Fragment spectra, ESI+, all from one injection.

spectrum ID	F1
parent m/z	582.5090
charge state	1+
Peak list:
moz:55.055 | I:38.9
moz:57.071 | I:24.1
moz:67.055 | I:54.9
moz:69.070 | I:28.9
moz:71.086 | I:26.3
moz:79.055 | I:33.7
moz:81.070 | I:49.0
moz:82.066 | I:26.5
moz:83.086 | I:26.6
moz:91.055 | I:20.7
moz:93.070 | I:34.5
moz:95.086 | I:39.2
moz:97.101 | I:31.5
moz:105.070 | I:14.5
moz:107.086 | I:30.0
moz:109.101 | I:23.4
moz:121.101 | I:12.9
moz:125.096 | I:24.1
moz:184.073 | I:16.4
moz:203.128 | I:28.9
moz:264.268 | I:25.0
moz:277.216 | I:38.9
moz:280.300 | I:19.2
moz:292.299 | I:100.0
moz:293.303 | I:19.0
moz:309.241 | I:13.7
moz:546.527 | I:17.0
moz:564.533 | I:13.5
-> Fragments with one fitting formula: 109.101 C8H13+, 107.086 C8H11+, 105.070 C8H9+, 97.101 C7H13+, 95.086 C7H11+, 93.070 C7H9+, 91.055 C7H7+, 83.086 C6H11+, 82.066 C5H8N+, 81.070 C6H9+, 79.055 C6H7+, 71.086 C5H11+, 69.070 C5H9+, 67.055 C5H7+, 57.071 C4H9+, 55.055 C4H7+. Often a marker: 91.055 (benzyl or tropylium); isomers are possible. Retention time: 266 s.

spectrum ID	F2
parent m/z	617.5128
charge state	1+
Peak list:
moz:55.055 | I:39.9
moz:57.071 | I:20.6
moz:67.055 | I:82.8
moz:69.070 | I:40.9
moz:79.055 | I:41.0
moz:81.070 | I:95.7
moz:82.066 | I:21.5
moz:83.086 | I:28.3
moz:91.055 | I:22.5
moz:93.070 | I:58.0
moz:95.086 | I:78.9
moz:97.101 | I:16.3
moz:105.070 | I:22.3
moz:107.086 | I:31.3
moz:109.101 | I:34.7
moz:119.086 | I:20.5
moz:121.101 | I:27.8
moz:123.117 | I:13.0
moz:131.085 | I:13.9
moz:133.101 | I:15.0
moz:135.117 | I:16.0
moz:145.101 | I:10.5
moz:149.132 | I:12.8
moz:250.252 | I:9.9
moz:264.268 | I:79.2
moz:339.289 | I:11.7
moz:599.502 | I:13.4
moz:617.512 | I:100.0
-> Likely formula C39H68O5 ([M+H]+, ion C39H69O5+). Retention time: 266 s.
Peak assignments: 55.055 C4H7+; 57.071 C4H9+; 67.055 C5H7+; 69.070 C5H9+; 79.055 C6H7+; 81.070 C6H9+; 83.086 C6H11+; 91.055 C7H7+; 93.070 C7H9+; 95.086 C7H11+; 97.101 C7H13+; 105.070 C8H9+; 107.086 C8H11+; 109.101 C8H13+; 119.086 C9H11+; 123.117 C9H15+; 131.085 C10H11+; 133.101 C10H13+; 135.117 C10H15+; 145.101 C11H13+; 149.132 C11H17+; 339.289 C21H39O3+; 617.512 C39H69O5+ precursor

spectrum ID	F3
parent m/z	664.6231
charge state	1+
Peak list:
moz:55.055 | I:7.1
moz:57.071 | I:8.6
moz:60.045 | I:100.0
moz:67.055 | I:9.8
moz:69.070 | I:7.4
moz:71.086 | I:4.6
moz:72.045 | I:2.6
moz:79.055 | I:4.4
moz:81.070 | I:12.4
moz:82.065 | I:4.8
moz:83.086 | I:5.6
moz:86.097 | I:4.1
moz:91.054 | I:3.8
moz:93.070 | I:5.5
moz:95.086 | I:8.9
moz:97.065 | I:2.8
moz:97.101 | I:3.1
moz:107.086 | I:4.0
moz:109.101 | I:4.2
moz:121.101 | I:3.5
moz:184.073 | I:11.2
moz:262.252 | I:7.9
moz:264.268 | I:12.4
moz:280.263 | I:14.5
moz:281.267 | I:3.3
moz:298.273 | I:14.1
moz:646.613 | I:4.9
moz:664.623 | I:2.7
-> A weak lead: Cer 42:2;O3, C42H81NO4, [M+H]+. Retention time: 271 s.
Peak assignments: 55.055 C4H7+; 57.071 C4H9+; 60.045 C2H6NO+; 67.055 C5H7+; 69.070 C5H9+; 71.086 C5H11+; 79.055 C6H7+; 81.070 C6H9+; 82.065 C5H8N+; 83.086 C6H11+; 86.097 C5H12N+; 93.070 C7H9+; 95.086 C7H11+; 107.086 C8H11+; 109.101 C8H13+; 184.073 C9H12O4+•; 280.263 C18H34NO+; 646.613 C42H80NO3+ (loss of H2O); 664.623 C42H82NO4+ precursor

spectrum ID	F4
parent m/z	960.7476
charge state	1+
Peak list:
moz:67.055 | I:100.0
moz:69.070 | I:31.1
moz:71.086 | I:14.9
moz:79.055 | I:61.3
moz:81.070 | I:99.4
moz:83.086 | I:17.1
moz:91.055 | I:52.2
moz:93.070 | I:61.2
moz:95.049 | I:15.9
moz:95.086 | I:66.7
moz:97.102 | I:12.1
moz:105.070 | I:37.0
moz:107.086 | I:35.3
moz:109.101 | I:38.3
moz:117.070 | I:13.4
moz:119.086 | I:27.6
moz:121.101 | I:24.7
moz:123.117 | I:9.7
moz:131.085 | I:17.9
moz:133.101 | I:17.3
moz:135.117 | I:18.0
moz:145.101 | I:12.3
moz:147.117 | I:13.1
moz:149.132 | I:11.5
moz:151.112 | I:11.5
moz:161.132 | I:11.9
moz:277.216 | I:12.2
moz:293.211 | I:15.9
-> Fragments with one fitting formula: 161.132 C12H17+, 149.132 C11H17+, 147.117 C11H15+, 145.101 C11H13+, 135.117 C10H15+, 133.101 C10H13+, 131.085 C10H11+, 123.117 C9H15+, 119.086 C9H11+, 117.070 C9H9+, 109.101 C8H13+, 107.086 C8H11+, 105.070 C8H9+, 97.102 C7H13+, 95.086 C7H11+, 95.049 C6H7O+, 93.070 C7H9+, 91.055 C7H7+, 83.086 C6H11+, 81.070 C6H9+, 79.055 C6H7+, 71.086 C5H11+, 69.070 C5H9+, 67.055 C5H7+. Often a marker: 91.055 (benzyl or tropylium); isomers are possible. Retention time: 274 s.

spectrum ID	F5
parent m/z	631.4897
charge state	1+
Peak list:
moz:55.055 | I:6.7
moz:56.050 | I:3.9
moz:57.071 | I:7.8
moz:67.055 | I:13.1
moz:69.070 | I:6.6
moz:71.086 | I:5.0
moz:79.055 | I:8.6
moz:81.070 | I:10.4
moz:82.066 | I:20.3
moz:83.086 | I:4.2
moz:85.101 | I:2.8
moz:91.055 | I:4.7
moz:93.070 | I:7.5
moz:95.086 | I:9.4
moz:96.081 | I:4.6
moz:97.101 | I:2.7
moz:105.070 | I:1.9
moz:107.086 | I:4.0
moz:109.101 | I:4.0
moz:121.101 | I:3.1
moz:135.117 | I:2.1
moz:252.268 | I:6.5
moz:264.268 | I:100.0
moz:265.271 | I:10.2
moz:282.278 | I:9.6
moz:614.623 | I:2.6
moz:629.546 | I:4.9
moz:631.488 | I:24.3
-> Fragments with one fitting formula: 95.086 C7H11+, 93.070 C7H9+, 82.066 C5H8N+, 81.070 C6H9+, 79.055 C6H7+, 69.070 C5H9+, 67.055 C5H7+, 57.071 C4H9+, 55.055 C4H7+. Retention time: 256 s.

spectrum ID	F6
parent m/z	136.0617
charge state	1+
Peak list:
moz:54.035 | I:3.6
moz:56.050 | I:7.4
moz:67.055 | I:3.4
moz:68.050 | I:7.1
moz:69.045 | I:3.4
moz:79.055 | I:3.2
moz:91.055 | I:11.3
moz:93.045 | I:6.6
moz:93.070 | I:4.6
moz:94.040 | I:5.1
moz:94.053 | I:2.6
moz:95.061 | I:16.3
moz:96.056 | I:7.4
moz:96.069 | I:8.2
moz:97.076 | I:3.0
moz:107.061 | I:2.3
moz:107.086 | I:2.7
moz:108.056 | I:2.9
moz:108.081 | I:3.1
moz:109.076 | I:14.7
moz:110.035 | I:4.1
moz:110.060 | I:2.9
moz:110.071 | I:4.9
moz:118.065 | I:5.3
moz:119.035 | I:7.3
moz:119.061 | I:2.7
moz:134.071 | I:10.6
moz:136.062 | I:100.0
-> Composition C5H6N5+; not identified further. Retention time: 260 s.

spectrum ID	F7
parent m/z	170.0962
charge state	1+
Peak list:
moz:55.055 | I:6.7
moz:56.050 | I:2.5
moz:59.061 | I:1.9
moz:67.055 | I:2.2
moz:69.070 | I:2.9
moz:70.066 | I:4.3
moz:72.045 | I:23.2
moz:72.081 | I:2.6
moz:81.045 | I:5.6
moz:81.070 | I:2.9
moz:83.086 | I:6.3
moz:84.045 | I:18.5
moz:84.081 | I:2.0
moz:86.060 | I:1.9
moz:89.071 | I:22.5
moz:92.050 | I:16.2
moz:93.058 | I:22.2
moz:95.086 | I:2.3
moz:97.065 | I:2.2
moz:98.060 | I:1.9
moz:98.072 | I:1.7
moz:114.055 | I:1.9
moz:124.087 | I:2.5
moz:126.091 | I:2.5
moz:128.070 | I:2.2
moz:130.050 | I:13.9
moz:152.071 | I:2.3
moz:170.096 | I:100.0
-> Composition C12H12N+; not identified further. Retention time: 256 s.

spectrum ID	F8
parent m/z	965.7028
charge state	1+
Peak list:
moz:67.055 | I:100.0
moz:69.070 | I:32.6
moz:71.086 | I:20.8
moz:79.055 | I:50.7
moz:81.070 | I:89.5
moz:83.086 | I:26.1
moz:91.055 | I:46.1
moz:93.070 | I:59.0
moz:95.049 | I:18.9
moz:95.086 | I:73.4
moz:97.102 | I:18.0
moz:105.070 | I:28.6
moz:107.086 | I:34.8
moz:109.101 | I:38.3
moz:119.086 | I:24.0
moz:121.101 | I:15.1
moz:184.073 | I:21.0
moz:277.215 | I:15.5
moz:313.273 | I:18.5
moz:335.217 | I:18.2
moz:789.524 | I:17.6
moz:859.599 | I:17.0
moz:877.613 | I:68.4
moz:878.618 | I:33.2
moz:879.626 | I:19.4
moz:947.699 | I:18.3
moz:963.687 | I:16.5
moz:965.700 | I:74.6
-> Fragments with one fitting formula: 119.086 C9H11+, 109.101 C8H13+, 107.086 C8H11+, 105.070 C8H9+, 97.102 C7H13+, 95.086 C7H11+, 95.049 C6H7O+, 93.070 C7H9+, 91.055 C7H7+, 83.086 C6H11+, 81.070 C6H9+, 79.055 C6H7+, 71.086 C5H11+, 69.070 C5H9+, 67.055 C5H7+. Often a marker: 91.055 (benzyl or tropylium); isomers are possible. Retention time: 275 s.

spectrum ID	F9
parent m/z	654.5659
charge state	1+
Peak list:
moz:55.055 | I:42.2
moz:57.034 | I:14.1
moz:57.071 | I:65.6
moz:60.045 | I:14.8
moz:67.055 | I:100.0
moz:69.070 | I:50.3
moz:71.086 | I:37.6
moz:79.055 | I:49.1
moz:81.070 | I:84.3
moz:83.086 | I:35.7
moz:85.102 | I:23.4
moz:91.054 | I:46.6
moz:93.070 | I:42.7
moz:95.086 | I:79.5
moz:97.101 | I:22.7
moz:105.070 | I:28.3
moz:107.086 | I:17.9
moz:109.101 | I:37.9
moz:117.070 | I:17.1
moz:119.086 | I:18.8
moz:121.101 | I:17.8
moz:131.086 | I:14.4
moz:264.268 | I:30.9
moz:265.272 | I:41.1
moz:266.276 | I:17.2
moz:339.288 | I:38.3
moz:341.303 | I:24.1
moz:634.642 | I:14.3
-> Best ion formula, uncertain: C39H76NO6+. Retention time: 267 s.
Peak assignments: 55.055 C4H7+; 57.034 C3H5O+; 57.071 C4H9+; 67.055 C5H7+; 69.070 C5H9+; 71.086 C5H11+; 79.055 C6H7+; 81.070 C6H9+; 83.086 C6H11+; 85.102 C6H13+; 91.054 C7H7+; 93.070 C7H9+; 95.086 C7H11+; 97.101 C7H13+; 105.070 C8H9+; 107.086 C8H11+; 109.101 C8H13+; 117.070 C9H9+; 119.086 C9H11+; 131.086 C10H11+

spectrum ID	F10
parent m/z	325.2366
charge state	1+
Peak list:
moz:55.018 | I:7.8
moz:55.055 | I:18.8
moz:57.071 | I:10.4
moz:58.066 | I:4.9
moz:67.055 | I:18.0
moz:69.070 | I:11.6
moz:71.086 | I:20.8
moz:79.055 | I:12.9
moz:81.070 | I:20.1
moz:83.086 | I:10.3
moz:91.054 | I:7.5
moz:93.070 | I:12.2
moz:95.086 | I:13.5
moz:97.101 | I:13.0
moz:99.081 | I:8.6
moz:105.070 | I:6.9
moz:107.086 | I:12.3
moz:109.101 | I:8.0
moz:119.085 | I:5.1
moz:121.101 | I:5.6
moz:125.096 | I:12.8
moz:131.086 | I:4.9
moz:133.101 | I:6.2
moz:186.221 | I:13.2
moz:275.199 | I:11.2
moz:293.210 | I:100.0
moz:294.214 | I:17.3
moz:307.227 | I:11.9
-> A weak lead: FA 18:3;O2 methyl ester, C19H32O4, [M+H]+. Retention time: 272 s.
Peak assignments: 55.018 C3H3O+; 55.055 C4H7+; 57.071 C4H9+; 67.055 C5H7+; 69.070 C5H9+; 71.086 C5H11+; 79.055 C6H7+; 81.070 C6H9+; 83.086 C6H11+; 91.054 C7H7+; 93.070 C7H9+; 95.086 C7H11+; 97.101 C7H13+; 99.081 C6H11O+; 105.070 C8H9+; 107.086 C8H11+; 109.101 C8H13+; 119.085 C9H11+; 125.096 C8H13O+; 131.086 C10H11+ (loss of C9H22O4); 133.101 C10H13+ (loss of C9H20O4); 293.210 C18H29O3+ (loss of CH4O); 307.227 C19H31O3+ (loss of H2O)

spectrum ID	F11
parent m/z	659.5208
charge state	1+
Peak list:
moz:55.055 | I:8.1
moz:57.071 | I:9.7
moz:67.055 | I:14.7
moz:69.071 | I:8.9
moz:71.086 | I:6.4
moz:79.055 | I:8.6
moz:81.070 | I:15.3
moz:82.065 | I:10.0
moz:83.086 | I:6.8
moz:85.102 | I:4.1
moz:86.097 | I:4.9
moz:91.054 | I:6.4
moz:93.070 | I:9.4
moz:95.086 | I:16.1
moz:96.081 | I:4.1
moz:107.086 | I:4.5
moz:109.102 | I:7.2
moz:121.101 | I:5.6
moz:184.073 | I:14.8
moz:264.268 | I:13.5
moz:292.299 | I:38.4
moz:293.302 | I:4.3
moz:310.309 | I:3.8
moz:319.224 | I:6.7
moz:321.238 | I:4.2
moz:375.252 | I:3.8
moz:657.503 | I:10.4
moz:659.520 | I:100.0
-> Fragments with one fitting formula: 109.102 C8H13+, 107.086 C8H11+, 96.081 C6H10N+, 95.086 C7H11+, 93.070 C7H9+, 91.054 C7H7+, 86.097 C5H12N+, 85.102 C6H13+, 83.086 C6H11+, 82.065 C5H8N+, 81.070 C6H9+, 79.055 C6H7+, 71.086 C5H11+, 69.071 C5H9+, 67.055 C5H7+, 57.071 C4H9+, 55.055 C4H7+. Often a marker: 91.054 (benzyl or tropylium); isomers are possible. Retention time: 264 s.

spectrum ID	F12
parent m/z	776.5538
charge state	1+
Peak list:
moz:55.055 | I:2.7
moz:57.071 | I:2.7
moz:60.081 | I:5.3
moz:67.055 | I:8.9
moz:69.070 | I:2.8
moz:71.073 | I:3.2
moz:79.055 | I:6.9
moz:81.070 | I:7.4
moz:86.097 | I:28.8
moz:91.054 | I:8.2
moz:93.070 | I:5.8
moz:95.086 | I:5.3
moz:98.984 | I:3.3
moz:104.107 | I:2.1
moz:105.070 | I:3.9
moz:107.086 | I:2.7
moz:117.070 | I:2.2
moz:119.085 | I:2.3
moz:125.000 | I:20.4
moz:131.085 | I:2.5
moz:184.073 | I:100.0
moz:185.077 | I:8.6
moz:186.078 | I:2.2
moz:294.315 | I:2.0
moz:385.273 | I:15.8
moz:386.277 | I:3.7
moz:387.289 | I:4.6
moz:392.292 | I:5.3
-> Best ion formula, uncertain: C45H79NO7P+. Likely class: Glycerophospholipids. Retention time: 266 s.
Peak assignments: 60.081 C3H10N+; 67.055 C5H7+; 79.055 C6H7+; 81.070 C6H9+; 86.097 C5H12N+; 91.054 C7H7+; 93.070 C7H9+; 95.086 C7H11+; 125.000 C2H6O4P+; 184.073 C5H15NO4P+; 385.273 C18H42O6P+; 387.289 C25H39O3+; 392.292 C20H43NO4P+

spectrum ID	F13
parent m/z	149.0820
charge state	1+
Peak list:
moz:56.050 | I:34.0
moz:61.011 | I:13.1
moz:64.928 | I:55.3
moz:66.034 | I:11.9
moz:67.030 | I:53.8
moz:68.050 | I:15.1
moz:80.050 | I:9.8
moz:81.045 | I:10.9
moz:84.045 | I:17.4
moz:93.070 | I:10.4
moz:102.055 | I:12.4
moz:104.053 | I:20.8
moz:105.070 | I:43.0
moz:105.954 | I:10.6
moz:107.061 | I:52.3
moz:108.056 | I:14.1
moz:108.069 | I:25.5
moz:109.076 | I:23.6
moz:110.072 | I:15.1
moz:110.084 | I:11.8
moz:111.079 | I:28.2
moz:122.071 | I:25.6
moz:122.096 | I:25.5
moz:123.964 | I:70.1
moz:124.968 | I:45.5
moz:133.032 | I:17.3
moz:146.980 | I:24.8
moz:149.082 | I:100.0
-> Likely formula C7H8N4 ([M+H]+, ion C7H9N4+). Retention time: 256 s.

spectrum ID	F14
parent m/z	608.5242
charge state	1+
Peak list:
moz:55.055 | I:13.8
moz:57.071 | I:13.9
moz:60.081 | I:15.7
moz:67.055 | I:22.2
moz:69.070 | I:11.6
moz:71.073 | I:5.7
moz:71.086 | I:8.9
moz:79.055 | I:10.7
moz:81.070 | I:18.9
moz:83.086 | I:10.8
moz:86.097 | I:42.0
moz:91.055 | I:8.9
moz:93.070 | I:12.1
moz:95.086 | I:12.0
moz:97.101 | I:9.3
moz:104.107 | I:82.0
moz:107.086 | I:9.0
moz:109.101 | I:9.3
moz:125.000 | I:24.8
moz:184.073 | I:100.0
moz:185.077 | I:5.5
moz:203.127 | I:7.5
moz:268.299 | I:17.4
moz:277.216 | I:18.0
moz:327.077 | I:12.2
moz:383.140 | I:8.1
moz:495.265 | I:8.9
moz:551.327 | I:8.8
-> Fragments with one fitting formula: 109.101 C8H13+, 107.086 C8H11+, 104.107 C5H14NO+, 97.101 C7H13+, 95.086 C7H11+, 93.070 C7H9+, 91.055 C7H7+, 86.097 C5H12N+, 83.086 C6H11+, 81.070 C6H9+, 79.055 C6H7+, 71.086 C5H11+, 69.070 C5H9+, 67.055 C5H7+, 60.081 C3H10N+, 57.071 C4H9+, 55.055 C4H7+. Often a marker: 104.107 (choline); isomers are possible. Retention time: 269 s.

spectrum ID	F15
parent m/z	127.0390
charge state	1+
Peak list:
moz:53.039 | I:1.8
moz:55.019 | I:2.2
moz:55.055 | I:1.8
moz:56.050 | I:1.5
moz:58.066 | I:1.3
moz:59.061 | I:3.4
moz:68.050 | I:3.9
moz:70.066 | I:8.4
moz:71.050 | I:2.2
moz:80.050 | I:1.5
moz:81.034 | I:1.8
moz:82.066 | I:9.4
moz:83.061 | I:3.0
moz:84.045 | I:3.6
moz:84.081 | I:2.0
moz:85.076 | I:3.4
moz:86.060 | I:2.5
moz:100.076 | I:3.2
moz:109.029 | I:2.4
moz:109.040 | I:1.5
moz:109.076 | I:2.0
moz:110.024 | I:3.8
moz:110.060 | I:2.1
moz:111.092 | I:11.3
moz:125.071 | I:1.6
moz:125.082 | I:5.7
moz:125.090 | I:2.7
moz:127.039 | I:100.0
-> Precursor loses H2O to 109.029, CH2O2 to 81.034, C2H2O3 to 53.039. Fragments with one fitting formula: 109.029 C6H5O2+, 81.034 C5H5O+, 71.050 C4H7O+, 55.055 C4H7+, 55.019 C3H3O+, 53.039 C4H5+. Retention time: 264 s.

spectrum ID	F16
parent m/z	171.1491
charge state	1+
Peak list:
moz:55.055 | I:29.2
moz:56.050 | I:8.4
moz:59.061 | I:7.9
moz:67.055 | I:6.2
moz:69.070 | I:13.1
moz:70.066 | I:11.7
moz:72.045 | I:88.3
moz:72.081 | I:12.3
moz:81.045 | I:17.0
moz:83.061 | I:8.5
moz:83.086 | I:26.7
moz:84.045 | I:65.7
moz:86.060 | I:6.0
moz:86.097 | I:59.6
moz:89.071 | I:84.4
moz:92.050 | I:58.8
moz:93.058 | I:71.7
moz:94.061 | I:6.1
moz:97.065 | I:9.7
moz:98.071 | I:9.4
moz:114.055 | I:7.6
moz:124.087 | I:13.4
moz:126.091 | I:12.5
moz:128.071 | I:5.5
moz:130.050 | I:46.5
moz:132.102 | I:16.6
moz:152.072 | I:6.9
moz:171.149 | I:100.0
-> Best ion formula, uncertain: C9H19N2O+. Retention time: 265 s.
Peak assignments: 55.055 C4H7+ (loss of C5H12N2O); 56.050 C3H6N+ (loss of C6H13NO); 59.061 C2H7N2+ (loss of C7H12O); 67.055 C5H7+ (loss of C4H12N2O); 69.070 C5H9+ (loss of C4H10N2O); 70.066 C4H8N+ (loss of C5H11NO); 72.045 C3H6NO+ (loss of C6H13N); 72.081 C4H10N+ (loss of C5H9NO); 81.045 C4H5N2+ (loss of C5H14O); 83.061 C4H7N2+ (loss of C5H12O); 83.086 C6H11+ (loss of C3H8N2O); 84.045 C4H6NO+ (loss of C5H13N); 86.060 C4H8NO+ (loss of C5H11N); 86.097 C5H12N+ (loss of C4H7NO); 89.071 C3H9N2O+ (loss of C6H10); 92.050 C6H6N+ (loss of C3H13NO); 93.058 C6H7N+•; 97.065 C6H9O+ (loss of C3H10N2); 126.091 C7H12NO+ (loss of C2H7N); 171.149 C9H19N2O+ precursor

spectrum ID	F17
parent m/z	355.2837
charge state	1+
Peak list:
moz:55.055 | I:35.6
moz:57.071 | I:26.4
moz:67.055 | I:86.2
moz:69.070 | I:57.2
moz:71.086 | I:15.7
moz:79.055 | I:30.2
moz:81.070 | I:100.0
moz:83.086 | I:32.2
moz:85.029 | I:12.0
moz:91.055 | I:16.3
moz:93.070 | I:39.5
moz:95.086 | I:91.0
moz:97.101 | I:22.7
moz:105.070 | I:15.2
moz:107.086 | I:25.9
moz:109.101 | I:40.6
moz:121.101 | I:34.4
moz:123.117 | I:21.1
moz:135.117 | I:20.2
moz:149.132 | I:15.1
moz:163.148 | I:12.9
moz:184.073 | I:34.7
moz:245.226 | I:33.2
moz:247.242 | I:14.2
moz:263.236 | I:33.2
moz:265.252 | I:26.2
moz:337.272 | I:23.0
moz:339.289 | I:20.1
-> Fragments with one fitting formula: 163.148 C12H19+, 149.132 C11H17+, 135.117 C10H15+, 123.117 C9H15+, 109.101 C8H13+, 107.086 C8H11+, 105.070 C8H9+, 97.101 C7H13+, 95.086 C7H11+, 93.070 C7H9+, 91.055 C7H7+, 85.029 C4H5O2+, 83.086 C6H11+, 81.070 C6H9+, 79.055 C6H7+, 71.086 C5H11+, 69.070 C5H9+, 67.055 C5H7+, 57.071 C4H9+, 55.055 C4H7+. Often a marker: 91.055 (benzyl or tropylium); isomers are possible. Retention time: 262 s.

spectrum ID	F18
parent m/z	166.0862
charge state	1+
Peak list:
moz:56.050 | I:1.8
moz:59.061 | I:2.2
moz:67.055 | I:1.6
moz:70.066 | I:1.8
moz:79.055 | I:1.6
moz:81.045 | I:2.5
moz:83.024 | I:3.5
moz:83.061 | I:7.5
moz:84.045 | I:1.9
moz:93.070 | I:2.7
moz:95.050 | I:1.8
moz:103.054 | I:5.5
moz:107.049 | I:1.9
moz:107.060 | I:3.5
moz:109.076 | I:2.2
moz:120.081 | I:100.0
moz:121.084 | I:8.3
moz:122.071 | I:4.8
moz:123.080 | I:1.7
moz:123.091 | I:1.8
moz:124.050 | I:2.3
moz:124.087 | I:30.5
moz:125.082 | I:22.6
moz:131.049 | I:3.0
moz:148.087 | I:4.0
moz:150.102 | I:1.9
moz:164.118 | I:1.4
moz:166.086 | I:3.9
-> Likely Phenylalanine, NC(Cc1ccccc1)C(=O)O (C9H11NO2, [M+H]+). Likely class: Carboxylic acids and derivatives. Retention time: 272 s.
Ranked candidates for C9H11NO2 [M+H]+: Phenylalanine, NC(Cc1ccccc1)C(=O)O (0.88); not listed (0.12)
Peak assignments: 103.054 C8H7+ (loss of CH5NO2); 120.081 C8H10N+ phenylalanine immonium; 166.086 C9H12NO2+ precursor

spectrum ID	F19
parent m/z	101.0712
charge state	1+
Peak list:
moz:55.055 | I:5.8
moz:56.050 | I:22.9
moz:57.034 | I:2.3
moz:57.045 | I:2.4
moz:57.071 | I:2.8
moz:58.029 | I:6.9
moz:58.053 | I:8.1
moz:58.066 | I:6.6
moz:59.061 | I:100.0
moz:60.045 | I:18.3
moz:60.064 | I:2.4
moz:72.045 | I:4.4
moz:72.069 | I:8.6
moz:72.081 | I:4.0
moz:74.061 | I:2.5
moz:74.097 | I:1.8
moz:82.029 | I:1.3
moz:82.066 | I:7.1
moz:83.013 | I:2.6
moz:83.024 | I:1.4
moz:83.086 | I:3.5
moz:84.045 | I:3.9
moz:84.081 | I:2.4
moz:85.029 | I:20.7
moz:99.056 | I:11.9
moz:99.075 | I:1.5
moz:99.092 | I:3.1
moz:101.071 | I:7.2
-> Likely formula C4H8N2O ([M+H]+, ion C4H9N2O+). Retention time: 269 s.
Peak assignments: 56.050 C3H6N+ (loss of CH3NO); 58.029 C2H4NO+ (loss of C2H5N); 58.066 C3H8N+ (loss of HNCO); 59.061 C2H7N2+ (loss of C2H2O); 60.045 C2H6NO+ (loss of C2H3N); 72.045 C3H6NO+ (loss of CH3N); 101.071 C4H9N2O+ precursor

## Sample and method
Species: Mus musculus
Instrument: Q Exactive Plus
Preparation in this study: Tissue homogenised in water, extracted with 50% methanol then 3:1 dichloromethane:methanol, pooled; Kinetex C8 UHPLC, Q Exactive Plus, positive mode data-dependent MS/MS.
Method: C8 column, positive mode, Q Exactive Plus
Health: healthy
Time: 17 days after infection
Strain: C3H/HeJ
Material: oesophagus
Treatment: uninfected, no treatment
Dataset: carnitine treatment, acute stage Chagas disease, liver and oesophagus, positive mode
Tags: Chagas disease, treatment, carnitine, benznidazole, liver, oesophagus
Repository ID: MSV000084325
